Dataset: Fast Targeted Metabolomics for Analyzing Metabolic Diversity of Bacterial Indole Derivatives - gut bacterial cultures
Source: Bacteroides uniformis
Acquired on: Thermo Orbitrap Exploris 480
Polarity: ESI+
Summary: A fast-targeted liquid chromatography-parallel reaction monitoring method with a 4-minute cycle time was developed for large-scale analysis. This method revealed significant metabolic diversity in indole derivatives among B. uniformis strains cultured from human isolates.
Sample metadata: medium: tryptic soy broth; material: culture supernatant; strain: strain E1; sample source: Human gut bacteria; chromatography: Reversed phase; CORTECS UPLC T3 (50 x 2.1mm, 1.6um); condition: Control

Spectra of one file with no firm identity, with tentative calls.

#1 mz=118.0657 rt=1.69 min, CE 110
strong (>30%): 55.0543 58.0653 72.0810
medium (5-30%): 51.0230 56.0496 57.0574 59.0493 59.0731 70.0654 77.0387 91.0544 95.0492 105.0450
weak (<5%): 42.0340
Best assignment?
Composition C8H8N+; not identified further.

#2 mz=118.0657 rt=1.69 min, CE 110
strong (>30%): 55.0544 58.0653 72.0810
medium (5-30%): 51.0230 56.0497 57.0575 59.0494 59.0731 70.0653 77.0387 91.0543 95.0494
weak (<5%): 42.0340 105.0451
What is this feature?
Composition C8H8N+; not identified further.

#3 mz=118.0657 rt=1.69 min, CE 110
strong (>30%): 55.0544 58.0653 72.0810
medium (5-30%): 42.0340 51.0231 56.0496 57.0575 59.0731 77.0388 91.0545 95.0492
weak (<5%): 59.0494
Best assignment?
Composition C8H8N+; not identified further.

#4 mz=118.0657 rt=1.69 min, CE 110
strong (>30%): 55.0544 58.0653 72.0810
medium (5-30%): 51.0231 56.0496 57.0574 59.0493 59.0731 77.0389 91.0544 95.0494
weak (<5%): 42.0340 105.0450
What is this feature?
Composition C8H8N+; not identified further.

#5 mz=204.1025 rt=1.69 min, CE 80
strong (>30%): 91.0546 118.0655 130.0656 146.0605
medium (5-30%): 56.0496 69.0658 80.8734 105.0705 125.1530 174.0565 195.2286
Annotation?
Tentative composition C12H14NO2+. A better scan would help confirm this. Confidence 0.88.
Annotated peaks: 146.0605 C9H8NO+; 130.0656 C9H8N+; 118.0655 C8H8N+; 105.0705 C8H9+; 91.0546 C7H7+; 56.0496 C3H6N+

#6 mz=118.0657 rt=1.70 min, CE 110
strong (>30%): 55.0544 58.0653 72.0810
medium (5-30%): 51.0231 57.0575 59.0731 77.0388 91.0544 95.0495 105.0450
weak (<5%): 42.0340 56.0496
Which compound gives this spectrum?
Composition C8H8N+; not identified further.

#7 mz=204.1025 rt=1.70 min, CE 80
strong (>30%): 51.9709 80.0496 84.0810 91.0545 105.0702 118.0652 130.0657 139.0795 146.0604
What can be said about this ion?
C12H14NO2+; most likely C12H13NO2 as [M+H]+. No structure assigned. Confidence 0.76.
Annotated peaks: 146.0604 C9H8NO+; 130.0657 C9H8N+; 118.0652 C8H8N+; 105.0702 C8H9+; 91.0545 C7H7+; 84.0810 C5H10N+; 80.0496 C5H6N+

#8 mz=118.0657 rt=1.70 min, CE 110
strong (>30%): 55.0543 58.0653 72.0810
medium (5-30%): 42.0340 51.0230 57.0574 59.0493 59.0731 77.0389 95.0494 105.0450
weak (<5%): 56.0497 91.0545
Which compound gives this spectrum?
Composition C8H8N+; not identified further.

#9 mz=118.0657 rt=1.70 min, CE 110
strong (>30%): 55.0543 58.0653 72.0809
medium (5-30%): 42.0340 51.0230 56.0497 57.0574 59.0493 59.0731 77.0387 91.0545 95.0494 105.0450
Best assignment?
Composition C8H8N+; not identified further.

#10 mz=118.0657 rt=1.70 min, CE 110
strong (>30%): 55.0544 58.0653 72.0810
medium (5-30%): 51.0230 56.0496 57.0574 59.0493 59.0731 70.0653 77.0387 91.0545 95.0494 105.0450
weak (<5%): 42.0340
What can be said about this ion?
Composition C8H8N+; not identified further.

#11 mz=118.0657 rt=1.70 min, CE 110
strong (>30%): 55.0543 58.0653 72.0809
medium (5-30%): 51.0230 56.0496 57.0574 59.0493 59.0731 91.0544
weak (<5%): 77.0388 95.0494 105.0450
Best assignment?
Composition C8H8N+; not identified further.

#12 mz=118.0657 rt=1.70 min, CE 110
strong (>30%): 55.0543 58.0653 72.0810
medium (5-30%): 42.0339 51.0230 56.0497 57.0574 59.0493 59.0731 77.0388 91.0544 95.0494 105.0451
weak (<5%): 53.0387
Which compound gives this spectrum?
Composition C8H8N+; not identified further.

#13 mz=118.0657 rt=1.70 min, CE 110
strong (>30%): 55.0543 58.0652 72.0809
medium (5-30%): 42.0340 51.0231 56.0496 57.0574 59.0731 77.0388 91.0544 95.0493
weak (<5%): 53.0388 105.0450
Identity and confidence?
Composition C8H8N+; not identified further.

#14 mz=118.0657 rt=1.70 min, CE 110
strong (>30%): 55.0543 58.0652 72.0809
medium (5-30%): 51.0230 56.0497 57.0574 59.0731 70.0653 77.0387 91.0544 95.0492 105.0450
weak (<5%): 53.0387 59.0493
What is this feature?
Composition C8H8N+; not identified further.

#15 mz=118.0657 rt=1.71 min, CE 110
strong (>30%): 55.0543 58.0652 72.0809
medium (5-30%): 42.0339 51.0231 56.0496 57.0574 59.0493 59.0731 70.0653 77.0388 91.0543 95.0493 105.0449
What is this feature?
Composition C8H8N+; not identified further.

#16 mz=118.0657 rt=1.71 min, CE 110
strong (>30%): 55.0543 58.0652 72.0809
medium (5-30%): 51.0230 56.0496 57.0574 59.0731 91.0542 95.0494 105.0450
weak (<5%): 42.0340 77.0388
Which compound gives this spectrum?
Composition C8H8N+; not identified further.

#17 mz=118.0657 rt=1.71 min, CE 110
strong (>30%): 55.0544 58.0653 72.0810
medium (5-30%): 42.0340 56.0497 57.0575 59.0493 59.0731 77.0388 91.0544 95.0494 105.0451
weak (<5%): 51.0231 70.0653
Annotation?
Composition C8H8N+; not identified further.

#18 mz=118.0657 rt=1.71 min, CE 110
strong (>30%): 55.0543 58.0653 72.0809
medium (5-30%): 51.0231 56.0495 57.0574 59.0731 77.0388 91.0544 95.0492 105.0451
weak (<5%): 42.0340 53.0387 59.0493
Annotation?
Composition C8H8N+; not identified further.

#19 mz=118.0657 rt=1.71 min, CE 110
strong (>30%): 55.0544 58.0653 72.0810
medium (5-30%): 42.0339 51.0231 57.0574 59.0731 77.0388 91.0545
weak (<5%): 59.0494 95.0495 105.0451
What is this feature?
Composition C8H8N+; not identified further.
